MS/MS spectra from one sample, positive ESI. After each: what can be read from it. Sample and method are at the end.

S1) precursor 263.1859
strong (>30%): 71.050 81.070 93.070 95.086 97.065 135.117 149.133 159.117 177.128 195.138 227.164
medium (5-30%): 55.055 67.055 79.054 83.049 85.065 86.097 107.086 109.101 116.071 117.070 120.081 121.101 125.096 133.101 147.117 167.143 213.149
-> Mass differences fit 2 H2O to 227.164. By mass alone: 120.081 C8H10N+, 86.097 C5H12N+, 85.065 C5H9O+, 71.050 C4H7O+, 55.055 C4H7+. Commonly read as 120.081 (phenylalanine immonium), though other structures fit. Eluted at 403 s.

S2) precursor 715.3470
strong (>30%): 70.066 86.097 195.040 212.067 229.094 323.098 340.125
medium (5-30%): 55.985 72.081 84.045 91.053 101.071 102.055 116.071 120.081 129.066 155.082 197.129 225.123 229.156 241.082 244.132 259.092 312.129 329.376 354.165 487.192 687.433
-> By mass alone: 155.082 C7H11N2O2+, 129.066 C5H9N2O2+, 120.081 C8H10N+, 116.071 C5H10NO2+, 102.055 C4H8NO2+, 101.071 C4H9N2O+, 86.097 C5H12N+, 84.045 C4H6NO+, 72.081 C4H10N+, 70.066 C4H8N+. Commonly read as 120.081 (phenylalanine immonium), 86.097 (leucine or isoleucine immonium), 84.045 (glutamate or glutamine fragment), though other structures fit. Eluted at 404 s.

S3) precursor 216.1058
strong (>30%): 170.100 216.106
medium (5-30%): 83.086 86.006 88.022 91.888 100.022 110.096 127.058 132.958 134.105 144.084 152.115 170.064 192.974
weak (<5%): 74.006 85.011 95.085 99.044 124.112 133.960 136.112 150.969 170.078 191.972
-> Likely formula C10H17NO2S ([M+H]+, ion C10H18NO2S+). Class: Carboxylic acids and derivatives. Eluted at 405 s.
Fragment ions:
83.086 C6H11+
86.006 C3H4NS+
88.022 C3H6NS+
95.085 C7H11+
100.022 C4H6NS+
110.096 C7H12N+
124.112 C8H14N+
127.058 C7H11S+
144.084 C7H14NS+
170.064 C8H12NOS+
170.100 C9H16NS+
216.106 C10H18NO2S+ (precursor)

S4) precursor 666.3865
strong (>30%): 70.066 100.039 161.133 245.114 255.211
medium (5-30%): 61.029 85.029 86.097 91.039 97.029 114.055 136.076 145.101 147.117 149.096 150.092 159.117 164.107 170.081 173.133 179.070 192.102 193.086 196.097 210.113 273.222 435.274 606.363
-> Best ion formula, uncertain: C35H56NO11+. Eluted at 405 s.
Fragment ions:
61.029 C2H5O2+
70.066 C4H8N+
85.029 C4H5O2+
86.097 C5H12N+
91.039 C3H7O3+
97.029 C5H5O2+
100.039 C4H6NO2+
114.055 C5H8NO2+
136.076 C8H10NO+
145.101 C11H13+
147.117 C11H15+
149.096 C10H13O+
150.092 C9H12NO+
159.117 C12H15+
161.133 C12H17+
164.107 C10H14NO+
170.081 C8H12NO3+
173.133 C13H17+
179.070 C10H11O3+
192.102 C11H14NO2+
193.086 C11H13O3+
196.097 C10H14NO3+
210.113 C11H16NO3+
255.211 C19H27+
273.222 C19H29O+
435.274 C25H39O6+
606.363 C33H52NO9+

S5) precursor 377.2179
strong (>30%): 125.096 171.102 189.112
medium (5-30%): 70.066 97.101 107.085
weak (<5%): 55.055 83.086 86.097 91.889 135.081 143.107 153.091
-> Possibly a dimer of the ion at 189.112. By mass alone: 171.102 C9H15O3+, 125.096 C8H13O+, 107.085 C8H11+, 97.101 C7H13+, 70.066 C4H8N+. Eluted at 418 s.

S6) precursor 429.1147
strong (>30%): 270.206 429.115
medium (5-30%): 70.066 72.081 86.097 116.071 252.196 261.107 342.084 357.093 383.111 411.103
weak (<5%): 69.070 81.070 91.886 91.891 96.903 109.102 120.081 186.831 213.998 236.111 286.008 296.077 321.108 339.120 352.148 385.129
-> Tentative formulas, best first: C20H27BrN2NaO2+ 0.09. By mass alone: 120.081 C8H10N+, 116.071 C5H10NO2+, 109.102 C8H13+, 86.097 C5H12N+, 81.070 C6H9+, 72.081 C4H10N+, 70.066 C4H8N+, 69.070 C5H9+. Commonly read as 86.097 (leucine or isoleucine immonium), 70.066 (proline immonium), though other structures fit. Eluted at 426 s.

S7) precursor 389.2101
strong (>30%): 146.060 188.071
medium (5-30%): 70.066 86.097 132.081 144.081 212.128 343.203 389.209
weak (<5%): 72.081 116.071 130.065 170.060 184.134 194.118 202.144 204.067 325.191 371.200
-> Tentative formulas, best first: C18H33N2O5S+ 0.13. By mass alone: 144.081 C10H10N+, 132.081 C9H10N+, 86.097 C5H12N+, 70.066 C4H8N+. Eluted at 432 s.

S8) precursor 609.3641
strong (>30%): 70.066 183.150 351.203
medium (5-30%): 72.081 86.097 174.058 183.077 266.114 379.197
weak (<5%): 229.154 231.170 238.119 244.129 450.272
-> Likely formula C29H48N6O8 ([M+H]+, ion C29H49N6O8+). Eluted at 441 s.
Fragment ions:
70.066 C4H8N+
72.081 C4H10N+
86.097 C5H12N+
183.077 C8H11N2O3+
183.150 C10H19N2O+
231.170 C11H23N2O3+
266.114 C12H16N3O4+
351.203 C17H27N4O4+
379.197 C18H27N4O5+

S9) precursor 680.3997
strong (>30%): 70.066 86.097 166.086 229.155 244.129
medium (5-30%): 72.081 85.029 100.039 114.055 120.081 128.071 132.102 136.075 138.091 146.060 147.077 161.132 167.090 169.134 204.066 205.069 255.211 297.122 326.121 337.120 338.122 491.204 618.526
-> By mass alone: 169.134 C9H17N2O+, 161.132 C12H17+, 147.077 C5H11N2O3+, 138.091 C8H12NO+, 136.075 C8H10NO+, 132.102 C6H14NO2+, 128.071 C6H10NO2+, 114.055 C5H8NO2+, 100.039 C4H6NO2+, 86.097 C5H12N+, 85.029 C4H5O2+, 72.081 C4H10N+, 70.066 C4H8N+. Commonly read as 86.097 (leucine or isoleucine immonium), 70.066 (proline immonium), though other structures fit. Eluted at 447 s.

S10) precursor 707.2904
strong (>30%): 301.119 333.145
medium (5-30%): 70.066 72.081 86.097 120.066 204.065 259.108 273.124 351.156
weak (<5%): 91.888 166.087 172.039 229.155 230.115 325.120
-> By mass alone: 120.066 C4H10NO3+, 86.097 C5H12N+, 72.081 C4H10N+, 70.066 C4H8N+. Eluted at 447 s.

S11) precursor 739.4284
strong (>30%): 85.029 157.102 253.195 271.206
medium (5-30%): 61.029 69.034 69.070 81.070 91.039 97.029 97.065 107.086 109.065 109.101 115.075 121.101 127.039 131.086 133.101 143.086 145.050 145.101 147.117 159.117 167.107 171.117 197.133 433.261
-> [M+H]+ of C39H62O13; a weak lead is Funkioside C, CC1CCC2(OC1)OC1CC3C4CC=C5CC(OC6OC(CO)C(OC7OC(CO)C(O)C(O)C7O)C(O)C6O)CCC5(C)C4CCC3(C)C1C2C or something close to it. Class: Steroids and steroid derivatives. Eluted at 449 s.
Possible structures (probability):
Melongoside F, CC1CCC2(OC1)OC1CC3C4CC=C5CC(OC6OC(CO)C(O)C(O)C6OC6OC(CO)C(O)C(O)C6O)CCC5(C)C4CCC3(C)C1C2C as [M+H]+ (0.10)
Funkioside C, CC1CCC2(OC1)OC1CC3C4CC=C5CC(OC6OC(CO)C(OC7OC(CO)C(O)C(O)C7O)C(O)C6O)CCC5(C)C4CCC3(C)C1C2C as [M+H]+ (0.05)
CC(CCC1(O)OC2CC3C4CC=C5CC(OC6OC(CO)C(O)C(O)C6O)CCC5(C)C4CCC3(C)C2C1C)COC1OC(CO)C(O)C(O)C1O as [M+H-H2O]+ (0.05)
none of these (0.80)
Fragment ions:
61.029 C2H5O2+
69.034 C4H5O+
69.070 C5H9+
81.070 C6H9+
85.029 C4H5O2+
91.039 C3H7O3+
97.029 C5H5O2+
97.065 C6H9O+
107.086 C8H11+
109.065 C7H9O+
109.101 C8H13+
115.075 C6H11O2+
121.101 C9H13+
127.039 C6H7O3+
131.086 C10H11+
133.101 C10H13+
143.086 C11H11+
145.050 C6H9O4+
145.101 C11H13+
147.117 C11H15+
157.102 C12H13+
159.117 C12H15+
167.107 C10H15O2+
171.117 C13H15+
197.133 C15H17+
253.195 C19H25+
271.206 C19H27O+

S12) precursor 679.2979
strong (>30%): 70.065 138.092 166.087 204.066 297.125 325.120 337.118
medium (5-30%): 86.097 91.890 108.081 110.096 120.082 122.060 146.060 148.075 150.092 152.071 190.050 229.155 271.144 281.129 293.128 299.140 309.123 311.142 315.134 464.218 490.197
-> [M+H]+ of C35H42N4O10; a weak lead is Hv-NCC-1, COC(=O)C1C(=O)c2c([nH]c(Cc3[nH]c(C=O)c(C)c3CCO)c2C)C1c1[nH]c(CC2NC(=O)C(C(O)CO)=C2C)c(C)c1CCC(=O)O or something close to it. Class: Tetrapyrroles and derivatives. Eluted at 449 s.
Possible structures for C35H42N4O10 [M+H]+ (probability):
Hv-NCC-1, COC(=O)C1C(=O)c2c([nH]c(Cc3[nH]c(C=O)c(C)c3CCO)c2C)C1c1[nH]c(CC2NC(=O)C(C(O)CO)=C2C)c(C)c1CCC(=O)O (0.34)
COC(=O)CCc1c(C2c3[nH]c(Cc4[nH]c(C=O)c(C)c4CCO)c(C)c3C(=O)C2C(=O)O)[nH]c(CC2NC(=O)C(C(O)CO)=C2C)c1C (in silico) (0.03)
none of these (0.63)
Fragment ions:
70.065 C4H8N+
86.097 C5H12N+
108.081 C7H10N+
110.096 C7H12N+
120.082 C8H10N+
122.060 C7H8NO+
138.092 C8H12NO+
146.060 C9H8NO+
148.075 C9H10NO+
150.092 C9H12NO+
152.071 C8H10NO2+
166.087 C9H12NO2+
190.050 C10H8NO3+
204.066 C11H10NO3+
229.155 C11H21N2O3+
271.144 C16H19N2O2+
281.129 C17H17N2O2+
293.128 C18H17N2O2+
299.140 C17H19N2O3+
309.123 C18H17N2O3+
315.134 C17H19N2O4+
325.120 C18H17N2O4+
337.118 C19H17N2O4+
464.218 C26H30N3O5+
490.197 C27H28N3O6+

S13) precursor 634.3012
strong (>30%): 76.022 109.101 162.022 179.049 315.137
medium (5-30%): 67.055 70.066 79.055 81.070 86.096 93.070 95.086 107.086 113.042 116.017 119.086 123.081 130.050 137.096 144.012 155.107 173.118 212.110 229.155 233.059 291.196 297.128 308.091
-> Best ion formula, uncertain: C28H48N3O11S+. Class: Carboxylic acids and derivatives. Eluted at 449 s.
Fragment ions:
67.055 C5H7+
70.066 C4H8N+
76.022 C2H6NS+
79.055 C6H7+
81.070 C6H9+
86.096 C5H12N+
93.070 C7H9+
95.086 C7H11+
107.086 C8H11+
109.101 C8H13+
113.042 C6H9S+
116.017 C4H6NOS+
119.086 C9H11+
123.081 C8H11O+
130.050 C5H8NO3+
137.096 C9H13O+
144.012 C5H6NO2S+
155.107 C9H15O2+
162.022 C5H8NO3S+
173.118 C9H17O3+
212.110 C11H18NOS+
229.155 C11H21N2O3+
233.059 C8H13N2O4S+
291.196 C18H27O3+
308.091 C10H18N3O6S+

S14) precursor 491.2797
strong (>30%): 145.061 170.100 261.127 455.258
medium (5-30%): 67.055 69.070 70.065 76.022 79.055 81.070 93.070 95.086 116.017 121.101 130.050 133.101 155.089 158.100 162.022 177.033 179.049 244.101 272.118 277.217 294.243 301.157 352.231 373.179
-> Tentative formulas, best first: C23H43N2O7S+ 0.08. Mass differences fit 2 H2O to 455.258. By mass alone: 145.061 C5H9N2O3+, 133.101 C10H13+, 130.050 C5H8NO3+, 121.101 C9H13+, 95.086 C7H11+, 93.070 C7H9+, 81.070 C6H9+, 79.055 C6H7+, 70.065 C4H8N+, 69.070 C5H9+, 67.055 C5H7+. Commonly read as 70.065 (proline immonium), though other structures fit. Eluted at 451 s.

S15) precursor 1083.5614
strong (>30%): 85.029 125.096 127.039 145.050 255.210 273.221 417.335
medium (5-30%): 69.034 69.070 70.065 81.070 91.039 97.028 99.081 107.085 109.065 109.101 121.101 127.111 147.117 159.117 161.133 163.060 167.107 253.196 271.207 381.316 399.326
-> [M+H]+ of C51H86O24; a weak lead is CC(CCC1(O)OC2CC3C4CCC5CC(OC6OC(CO)C(OC7OC(CO)C(O)C(O)C7O)C(O)C6OC6OC(CO)C(O)C(O)C6O)CCC5(C)C4CCC3(C)C2C1C)COC1OC(CO)C(O)C(O)C1O or something close to it. Class: Steroids and steroid derivatives. Eluted at 451 s.
Possible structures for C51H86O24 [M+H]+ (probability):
CC(CCC1(O)OC2CC3C4CCC5CC(OC6OC(CO)C(OC7OC(CO)C(O)C(O)C7O)C(O)C6OC6OC(CO)C(O)C(O)C6O)CCC5(C)C4CCC3(C)C2C1C)COC1OC(CO)C(O)C(O)C1O (0.14)
none of these (0.86)
Fragment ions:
69.034 C4H5O+
69.070 C5H9+
81.070 C6H9+
85.029 C4H5O2+
91.039 C3H7O3+
97.028 C5H5O2+
99.081 C6H11O+
107.085 C8H11+
109.065 C7H9O+
109.101 C8H13+
121.101 C9H13+
125.096 C8H13O+
127.039 C6H7O3+
127.111 C8H15O+
145.050 C6H9O4+
147.117 C11H15+
159.117 C12H15+
161.133 C12H17+
163.060 C6H11O5+
167.107 C10H15O2+
253.196 C19H25+
255.210 C19H27+
271.207 C19H27O+
273.221 C19H29O+
381.316 C27H41O+
399.326 C27H43O2+

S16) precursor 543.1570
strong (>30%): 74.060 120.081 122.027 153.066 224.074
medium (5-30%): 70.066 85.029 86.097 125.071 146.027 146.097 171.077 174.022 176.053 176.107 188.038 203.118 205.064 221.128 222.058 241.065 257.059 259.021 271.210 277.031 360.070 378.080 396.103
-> Likely formula C22H30N4O8S2 ([M+H]+, ion C22H31N4O8S2+). Eluted at 464 s.
Fragment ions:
70.066 C4H8N+
74.060 C3H8NO+
85.029 C4H5O2+
86.097 C5H12N+
120.081 C8H10N+
122.027 C3H8NO2S+
125.071 C6H9N2O+
146.027 C5H8NO2S+
146.097 C10H12N+
153.066 C7H9N2O2+
171.077 C7H11N2O3+
174.022 C6H8NO3S+
176.053 C10H10NS+
176.107 C11H14NO+
188.038 C7H10NO3S+
203.118 C12H15N2O+
221.128 C12H17N2O2+
222.058 C11H12NO2S+
224.074 C11H14NO2S+
257.059 C10H13N2O4S+

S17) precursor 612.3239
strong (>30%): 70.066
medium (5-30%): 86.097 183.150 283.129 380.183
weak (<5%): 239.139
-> By mass alone: 86.097 C5H12N+, 70.066 C4H8N+. Commonly read as 70.066 (proline immonium), though other structures fit. Eluted at 464 s.

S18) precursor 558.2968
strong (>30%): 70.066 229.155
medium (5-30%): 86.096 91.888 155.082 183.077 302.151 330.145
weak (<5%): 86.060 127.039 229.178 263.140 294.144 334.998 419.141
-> Tentative formulas, best first: C33H40N3O5+ 0.41. By mass alone: 155.082 C7H11N2O2+, 86.096 C5H12N+, 70.066 C4H8N+. Commonly read as 70.066 (proline immonium), though other structures fit. Eluted at 469 s.

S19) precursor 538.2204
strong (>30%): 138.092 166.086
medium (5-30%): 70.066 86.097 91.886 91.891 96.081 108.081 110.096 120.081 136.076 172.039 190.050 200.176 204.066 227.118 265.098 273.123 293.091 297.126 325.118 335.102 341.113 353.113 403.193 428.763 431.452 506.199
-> Likely formula C28H31N3O8 ([M+H]+, ion C28H32N3O8+). Eluted at 471 s.
Fragment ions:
70.066 C4H8N+
86.097 C5H12N+
96.081 C6H10N+
108.081 C7H10N+
110.096 C7H12N+
120.081 C8H10N+
136.076 C8H10NO+
138.092 C8H12NO+
166.086 C9H12NO2+
172.039 C10H6NO2+
190.050 C10H8NO3+
200.176 C10H22N3O+
204.066 C11H10NO3+
227.118 C14H15N2O+
265.098 C16H13N2O2+
273.123 C15H17N2O3+
297.126 C20H15N3+•
325.118 C18H17N2O4+
335.102 C19H15N2O4+
341.113 C18H17N2O5+
353.113 C19H17N2O5+

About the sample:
Species: Bacteroides thetaiotaomicron
Acquired on: Q Exactive
Medium: PSB
Treatment: Tomato extract
Strain: VPI-5482
Time: 72 h
Extract: C18 SPE, methanol-water (1:1)
Method: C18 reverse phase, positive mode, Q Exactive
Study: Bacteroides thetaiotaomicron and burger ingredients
